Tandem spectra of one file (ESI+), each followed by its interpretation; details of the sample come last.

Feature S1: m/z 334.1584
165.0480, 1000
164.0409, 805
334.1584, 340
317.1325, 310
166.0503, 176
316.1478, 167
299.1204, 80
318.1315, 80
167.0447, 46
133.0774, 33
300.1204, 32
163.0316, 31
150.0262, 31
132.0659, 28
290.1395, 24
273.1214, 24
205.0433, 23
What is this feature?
Mass differences fit NH3 to 317.1325, H2O to 316.1478. Candidate ion formulas, none certain: C17H24N3O2S+ (64% of fragment height). If right, neutral C17H23N3O2S, [M+H]+. Assuming C17H24N3O2S+: fragment formulas: 317.1325 C17H21N2O2S+, 165.0480 C8H9N2S+. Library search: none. Retention 3.7 min.

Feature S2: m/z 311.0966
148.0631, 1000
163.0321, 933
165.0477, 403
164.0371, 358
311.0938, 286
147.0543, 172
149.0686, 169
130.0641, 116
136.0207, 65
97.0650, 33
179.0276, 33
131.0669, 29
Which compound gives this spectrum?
C16H15N4OS+; most likely C16H14N4OS as [M+H]+. No structure assigned. (p = 0.70). Retention 3.5 min.

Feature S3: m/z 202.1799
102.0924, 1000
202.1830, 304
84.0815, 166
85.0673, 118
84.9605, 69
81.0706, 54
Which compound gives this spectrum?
[M+H]+ of C11H23NO2, probably 4-Hydroxy-1-(2-hydroxyethyl)-2,2,6,6-tetramethylpiperidine, CC1(C)CC(O)CC(C)(C)N1CCO. (p = 0.77). Retention 0.3 min.
Candidates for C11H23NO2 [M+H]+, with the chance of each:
- 4-Hydroxy-1-(2-hydroxyethyl)-2,2,6,6-tetramethylpiperidine, CC1(C)CC(O)CC(C)(C)N1CCO (77%)
- 1-hydroxy-2,2,6-trimethyl-6-propylpiperidin-4-ol, CCCC1(C)CC(O)CC(C)(C)N1O (3%)
- none of these (20%)

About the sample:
Species: Ceratotherium simum simum
Instrument: maXis
Preparation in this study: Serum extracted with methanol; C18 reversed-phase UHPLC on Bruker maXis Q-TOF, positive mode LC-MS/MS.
Extract: methanol
Material: serum
Treatment: undigested
Study: SD Zoo - Rhino serum - 2020
MassIVE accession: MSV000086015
